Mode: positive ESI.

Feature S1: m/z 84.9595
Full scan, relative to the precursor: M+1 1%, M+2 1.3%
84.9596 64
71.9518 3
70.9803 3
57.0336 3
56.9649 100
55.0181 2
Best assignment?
Likely inorganic or metal-containing ion. (p = 0.80). It comes off at 8.3 min. Energy setting: 60.

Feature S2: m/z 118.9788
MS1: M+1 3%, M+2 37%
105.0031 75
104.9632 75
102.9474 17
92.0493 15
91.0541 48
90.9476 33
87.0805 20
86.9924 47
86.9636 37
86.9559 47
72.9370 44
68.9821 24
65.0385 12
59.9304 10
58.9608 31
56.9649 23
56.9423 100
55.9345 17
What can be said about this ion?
Likely inorganic or metal-containing ion. (p = 0.80). It comes off at 8.3 min. Energy setting: 60.

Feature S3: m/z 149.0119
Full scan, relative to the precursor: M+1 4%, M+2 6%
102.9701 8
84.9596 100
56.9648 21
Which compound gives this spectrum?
Likely calcium adduct ion: CaC3H9O4+. (p = 0.96). It comes off at 8.3 min. Energy setting: 60.

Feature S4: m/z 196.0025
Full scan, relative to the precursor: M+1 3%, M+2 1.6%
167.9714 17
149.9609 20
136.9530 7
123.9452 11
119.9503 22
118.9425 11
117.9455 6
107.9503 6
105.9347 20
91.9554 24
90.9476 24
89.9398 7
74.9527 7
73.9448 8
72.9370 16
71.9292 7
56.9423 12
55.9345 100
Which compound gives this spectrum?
Likely inorganic or metal-containing ion. (p = 0.80). It comes off at 8.3 min. Energy setting: 60.

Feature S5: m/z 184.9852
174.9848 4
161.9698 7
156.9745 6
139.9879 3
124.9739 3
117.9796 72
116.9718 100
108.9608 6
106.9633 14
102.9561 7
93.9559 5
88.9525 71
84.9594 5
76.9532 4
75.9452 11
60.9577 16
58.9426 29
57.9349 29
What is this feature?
Likely inorganic or metal-containing ion. (p = 0.65) The spectrum may be mixed. It comes off at 8.3 min. Energy setting: 60.

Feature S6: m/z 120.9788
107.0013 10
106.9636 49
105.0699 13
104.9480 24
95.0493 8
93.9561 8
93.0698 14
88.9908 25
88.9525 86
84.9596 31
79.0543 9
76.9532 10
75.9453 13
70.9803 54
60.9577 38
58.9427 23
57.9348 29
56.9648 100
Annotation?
Likely inorganic or metal-containing ion. (p = 0.80) The spectrum may be mixed. It comes off at 8.3 min. Energy setting: 60.

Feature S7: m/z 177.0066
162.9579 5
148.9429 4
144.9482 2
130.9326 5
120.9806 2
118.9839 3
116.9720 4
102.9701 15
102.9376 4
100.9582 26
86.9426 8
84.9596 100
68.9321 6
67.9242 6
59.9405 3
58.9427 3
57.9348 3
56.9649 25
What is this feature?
Likely inorganic or metal-containing ion. (p = 0.80) The spectrum may be mixed. It comes off at 8.3 min. Energy setting: 60.

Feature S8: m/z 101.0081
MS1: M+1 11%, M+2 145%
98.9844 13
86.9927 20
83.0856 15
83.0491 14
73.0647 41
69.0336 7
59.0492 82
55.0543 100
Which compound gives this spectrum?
Formula: undetermined. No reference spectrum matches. It comes off at 8.3 min. Energy setting: 60.

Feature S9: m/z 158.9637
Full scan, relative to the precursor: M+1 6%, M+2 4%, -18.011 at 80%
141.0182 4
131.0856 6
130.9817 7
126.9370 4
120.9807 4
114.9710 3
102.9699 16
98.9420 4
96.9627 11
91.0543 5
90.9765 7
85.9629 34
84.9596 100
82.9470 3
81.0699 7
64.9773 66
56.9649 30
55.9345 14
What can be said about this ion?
Likely inorganic or metal-containing ion. (p = 0.80). It comes off at 8.2 min. Energy setting: 60.

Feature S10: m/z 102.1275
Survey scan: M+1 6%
102.1276 100 C6H16N+ (precursor)
84.9599 1
84.0805 1
74.0963 19 C4H12N+ (loss of C2H4)
74.0600 4
73.0726 1
72.0807 5 C4H10N+ (loss of C2H6)
61.0283 2
58.0652 13 C3H8N+ (loss of C3H8)
57.0700 3 C4H9+ (loss of C2H7N)
56.0495 1
Best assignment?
Likely Triethylamine, CCN(CC)CC (C6H15N, [M+H]+). Class: Organonitrogen compounds. (p = 0.75). It comes off at 8.4 min. Energy setting: 60.
Possible structures for C6H15N [M+H]+ (probability): 75% Triethylamine, CCN(CC)CC; 25% other

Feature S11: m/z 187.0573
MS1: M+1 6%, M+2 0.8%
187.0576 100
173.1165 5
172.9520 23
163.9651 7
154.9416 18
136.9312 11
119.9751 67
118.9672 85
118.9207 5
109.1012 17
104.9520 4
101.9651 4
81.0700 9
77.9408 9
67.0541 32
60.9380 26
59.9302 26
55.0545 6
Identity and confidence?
Likely inorganic or metal-containing ion. (p = 0.80). It comes off at 8.3 min. Energy setting: 60.

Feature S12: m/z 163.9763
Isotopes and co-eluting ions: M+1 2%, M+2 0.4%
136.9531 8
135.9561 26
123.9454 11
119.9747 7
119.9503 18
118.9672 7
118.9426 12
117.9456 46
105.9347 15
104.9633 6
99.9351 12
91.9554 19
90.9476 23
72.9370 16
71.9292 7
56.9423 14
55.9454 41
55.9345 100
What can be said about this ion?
Likely inorganic or metal-containing ion. (p = 0.80). It comes off at 8.3 min. Energy setting: 60.

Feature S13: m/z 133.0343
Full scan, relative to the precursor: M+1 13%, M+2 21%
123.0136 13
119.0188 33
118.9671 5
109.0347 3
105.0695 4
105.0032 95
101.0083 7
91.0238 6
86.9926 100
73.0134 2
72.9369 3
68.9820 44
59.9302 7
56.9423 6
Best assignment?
Likely magnesium adduct ion: MgC3H9O4+. (p = 0.97). It comes off at 8.3 min. Energy setting: 60.

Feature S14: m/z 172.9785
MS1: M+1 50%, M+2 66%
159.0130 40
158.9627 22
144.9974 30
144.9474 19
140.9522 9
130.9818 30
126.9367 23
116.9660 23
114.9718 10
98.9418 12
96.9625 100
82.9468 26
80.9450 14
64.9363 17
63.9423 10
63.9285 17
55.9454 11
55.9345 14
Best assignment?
Likely inorganic or metal-containing ion. (p = 0.80). It comes off at 8.3 min. Energy setting: 60.

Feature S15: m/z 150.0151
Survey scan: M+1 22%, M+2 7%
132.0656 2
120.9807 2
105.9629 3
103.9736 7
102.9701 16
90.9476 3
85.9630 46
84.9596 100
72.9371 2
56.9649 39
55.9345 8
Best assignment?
Likely inorganic or metal-containing ion. (p = 0.80). It comes off at 8.4 min. Energy setting: 60.

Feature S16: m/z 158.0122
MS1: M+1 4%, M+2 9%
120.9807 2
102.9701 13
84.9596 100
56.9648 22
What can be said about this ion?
Likely inorganic or metal-containing ion. (p = 0.80). It comes off at 8.4 min. Energy setting: 60.

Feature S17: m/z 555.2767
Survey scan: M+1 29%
555.2770 100 C26H44NaO11+ (precursor)
423.2351 1 C21H36NaO7+ (loss of C5H8O4)
335.0935 2 C11H20NaO10+
207.1383 1 C13H19O2+
138.8176 2
109.1010 1 C8H13+
105.0696 1 C8H9+
81.0697 1 C6H9+
69.0697 1 C5H9+
69.0334 1 C4H5O+
67.0542 1 C5H7+
Identity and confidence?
Likely formula C26H44O11 ([M+Na]+, ion C26H44NaO11+). A better scan would help confirm this. (p = 0.90). It comes off at 8.3 min. Energy setting: 60.

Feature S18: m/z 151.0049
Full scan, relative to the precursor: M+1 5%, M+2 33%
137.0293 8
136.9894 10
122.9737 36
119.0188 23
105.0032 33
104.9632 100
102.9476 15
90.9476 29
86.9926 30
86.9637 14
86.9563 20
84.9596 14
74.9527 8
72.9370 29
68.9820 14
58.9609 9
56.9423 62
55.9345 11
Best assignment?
Likely inorganic or metal-containing ion. (p = 0.80). It comes off at 8.2 min. Energy setting: 60.

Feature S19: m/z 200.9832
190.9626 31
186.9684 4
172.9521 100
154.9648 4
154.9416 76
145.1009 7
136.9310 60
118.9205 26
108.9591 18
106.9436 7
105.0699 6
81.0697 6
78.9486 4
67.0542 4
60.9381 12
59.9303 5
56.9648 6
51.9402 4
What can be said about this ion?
Likely inorganic or metal-containing ion. (p = 0.80) The spectrum may be mixed. It comes off at 8.3 min. Energy setting: 60.

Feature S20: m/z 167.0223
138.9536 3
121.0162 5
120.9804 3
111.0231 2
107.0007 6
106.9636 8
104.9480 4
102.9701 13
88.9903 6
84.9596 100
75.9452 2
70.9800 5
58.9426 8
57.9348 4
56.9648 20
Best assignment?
Likely inorganic or metal-containing ion. (p = 0.80) The spectrum may be mixed. It comes off at 8.3 min. Energy setting: 60.

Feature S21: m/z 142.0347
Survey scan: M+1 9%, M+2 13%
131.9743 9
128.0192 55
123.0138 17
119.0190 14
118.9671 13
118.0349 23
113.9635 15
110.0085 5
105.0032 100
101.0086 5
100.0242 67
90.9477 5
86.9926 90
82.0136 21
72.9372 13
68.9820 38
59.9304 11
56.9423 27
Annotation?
Precursor loses C2H2O to 100.0242, C2H4O2 to 82.0136. Formula: undetermined. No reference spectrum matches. It comes off at 8.3 min. Energy setting: 60.

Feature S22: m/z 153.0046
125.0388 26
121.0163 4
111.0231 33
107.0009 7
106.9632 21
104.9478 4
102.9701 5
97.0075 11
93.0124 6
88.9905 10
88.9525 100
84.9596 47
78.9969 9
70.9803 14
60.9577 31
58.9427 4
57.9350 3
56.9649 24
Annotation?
Likely inorganic or metal-containing ion. A better scan would help confirm this. (p = 0.78) The spectrum may be mixed. It comes off at 8.4 min. Energy setting: 60.

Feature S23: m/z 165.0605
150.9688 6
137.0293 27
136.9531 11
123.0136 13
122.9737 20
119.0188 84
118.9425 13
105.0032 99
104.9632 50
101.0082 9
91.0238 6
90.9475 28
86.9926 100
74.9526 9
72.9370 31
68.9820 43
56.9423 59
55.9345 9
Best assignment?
Likely magnesium adduct ion: MgC4H13O5+. (p = 0.82) The spectrum may be mixed. It comes off at 8.3 min. Energy setting: 60.

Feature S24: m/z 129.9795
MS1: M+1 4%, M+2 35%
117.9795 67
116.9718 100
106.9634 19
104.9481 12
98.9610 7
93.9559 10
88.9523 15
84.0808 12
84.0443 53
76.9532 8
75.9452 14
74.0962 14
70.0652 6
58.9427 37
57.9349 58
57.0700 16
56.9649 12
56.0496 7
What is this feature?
Likely inorganic or metal-containing ion. (p = 0.80). It comes off at 8.3 min. Energy setting: 60.

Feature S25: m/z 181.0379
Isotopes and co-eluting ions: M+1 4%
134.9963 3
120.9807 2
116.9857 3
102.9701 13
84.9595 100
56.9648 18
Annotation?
Likely inorganic or metal-containing ion. (p = 0.80). It comes off at 8.3 min. Energy setting: 60.

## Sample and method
Mass spectrometer: Thermo Q Exactive Orbitrap
Sample: method: positive mode; run type: pooled QC; chromatography: Reversed phase; ACQUITY UPLC BEH C18 (100 x 2.1mm,1.7um); material: Plant
Title: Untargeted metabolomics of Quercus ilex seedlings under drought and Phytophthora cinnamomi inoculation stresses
